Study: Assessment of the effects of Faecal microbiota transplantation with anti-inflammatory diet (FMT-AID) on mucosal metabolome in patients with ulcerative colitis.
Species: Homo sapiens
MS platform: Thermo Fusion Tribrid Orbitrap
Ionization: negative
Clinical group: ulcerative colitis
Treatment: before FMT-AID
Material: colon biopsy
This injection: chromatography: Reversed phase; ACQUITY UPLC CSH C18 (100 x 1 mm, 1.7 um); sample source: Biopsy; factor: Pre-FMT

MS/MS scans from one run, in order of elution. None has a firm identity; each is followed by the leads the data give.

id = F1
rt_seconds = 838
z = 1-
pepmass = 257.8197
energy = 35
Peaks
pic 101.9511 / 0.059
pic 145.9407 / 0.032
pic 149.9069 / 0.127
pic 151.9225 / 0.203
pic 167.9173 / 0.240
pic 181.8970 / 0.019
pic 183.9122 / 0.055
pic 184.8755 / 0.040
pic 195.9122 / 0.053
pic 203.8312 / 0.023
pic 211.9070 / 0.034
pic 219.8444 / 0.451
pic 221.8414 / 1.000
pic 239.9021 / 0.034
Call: Reads as inorganic or metal-containing ion. (p = 0.80)

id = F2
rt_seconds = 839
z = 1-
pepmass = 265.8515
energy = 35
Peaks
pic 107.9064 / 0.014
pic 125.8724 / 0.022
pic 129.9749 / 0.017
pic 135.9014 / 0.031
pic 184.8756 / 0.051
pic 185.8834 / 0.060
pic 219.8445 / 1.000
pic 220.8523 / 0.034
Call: Reads as inorganic or metal-containing ion. (p = 0.80)

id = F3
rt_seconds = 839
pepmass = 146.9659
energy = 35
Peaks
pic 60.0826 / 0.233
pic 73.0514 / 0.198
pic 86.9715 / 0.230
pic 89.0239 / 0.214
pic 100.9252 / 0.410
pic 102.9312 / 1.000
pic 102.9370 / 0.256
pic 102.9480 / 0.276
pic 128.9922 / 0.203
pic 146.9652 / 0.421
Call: Reads as inorganic or metal-containing ion. (p = 0.80)

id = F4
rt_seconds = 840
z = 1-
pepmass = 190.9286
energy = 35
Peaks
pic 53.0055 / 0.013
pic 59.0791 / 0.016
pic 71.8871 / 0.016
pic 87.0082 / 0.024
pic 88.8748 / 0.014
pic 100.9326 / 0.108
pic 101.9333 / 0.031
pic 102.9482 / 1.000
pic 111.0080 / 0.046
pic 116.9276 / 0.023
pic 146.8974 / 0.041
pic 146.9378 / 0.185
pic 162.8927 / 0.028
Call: Reads as inorganic or metal-containing ion. (p = 0.80)

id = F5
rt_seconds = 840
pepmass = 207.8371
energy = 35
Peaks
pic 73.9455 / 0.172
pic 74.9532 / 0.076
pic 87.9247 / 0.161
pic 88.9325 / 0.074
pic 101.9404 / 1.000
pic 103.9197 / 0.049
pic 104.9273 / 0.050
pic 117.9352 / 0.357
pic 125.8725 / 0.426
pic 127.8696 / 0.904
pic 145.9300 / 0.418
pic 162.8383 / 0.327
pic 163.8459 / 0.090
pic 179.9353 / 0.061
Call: Reads as inorganic or metal-containing ion. (p = 0.80) The spectrum may be mixed.

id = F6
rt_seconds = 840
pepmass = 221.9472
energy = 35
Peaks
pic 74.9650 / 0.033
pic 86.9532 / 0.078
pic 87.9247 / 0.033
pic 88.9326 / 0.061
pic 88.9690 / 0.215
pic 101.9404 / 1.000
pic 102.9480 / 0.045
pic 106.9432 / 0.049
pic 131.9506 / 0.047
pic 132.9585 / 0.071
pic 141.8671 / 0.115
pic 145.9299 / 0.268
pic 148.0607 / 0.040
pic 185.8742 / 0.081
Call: Reads as inorganic or metal-containing ion. (p = 0.80)

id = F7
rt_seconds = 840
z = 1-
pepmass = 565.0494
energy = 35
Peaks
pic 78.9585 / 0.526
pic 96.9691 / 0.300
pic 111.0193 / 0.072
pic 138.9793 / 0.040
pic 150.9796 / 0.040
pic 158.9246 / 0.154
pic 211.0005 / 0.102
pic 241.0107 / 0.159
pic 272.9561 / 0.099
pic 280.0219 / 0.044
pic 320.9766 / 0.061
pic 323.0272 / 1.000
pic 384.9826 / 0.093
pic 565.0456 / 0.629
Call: Ion C15H23N2O17P2-, likely [M-H]- of C15H24N2O17P2; structure open. Class: Pyrimidine nucleotides. (p = 1.00).
Possible structures for C15H24N2O17P2 [M-H]- (probability): Uridine diphosphate glucose, O=c1nc(O)ccn1C1OC(COP(=O)(O)OP(=O)(O)OC2OC(CO)C(O)C(O)C2O)C(O)C1O 30%; none of these 70%
Peak assignments: 565.0456 C15H23N2O17P2- (precursor); 384.9826 C9H11N2O11P2-; 320.9766 C6H11O11P2-; 280.0219 C8H11NO8P-; 241.0107 C6H10O8P-; 211.0005 C5H8O7P-; 150.9796 C3H4O5P-; 111.0193 C4H3N2O2-; 96.9691 H2O4P-; 78.9585 O3P-

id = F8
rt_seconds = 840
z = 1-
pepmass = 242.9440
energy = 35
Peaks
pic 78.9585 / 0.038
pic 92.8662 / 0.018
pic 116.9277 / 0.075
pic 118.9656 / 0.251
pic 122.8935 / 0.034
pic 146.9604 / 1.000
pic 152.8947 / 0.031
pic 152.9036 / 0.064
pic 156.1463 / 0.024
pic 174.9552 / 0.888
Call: Reads as inorganic or metal-containing ion. A better scan would help confirm this. (p = 0.78)

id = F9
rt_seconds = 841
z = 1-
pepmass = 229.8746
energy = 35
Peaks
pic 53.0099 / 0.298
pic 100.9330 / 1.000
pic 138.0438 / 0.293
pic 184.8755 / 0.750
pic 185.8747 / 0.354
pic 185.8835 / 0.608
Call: Reads as inorganic or metal-containing ion. A better scan would help confirm this. (p = 0.78)
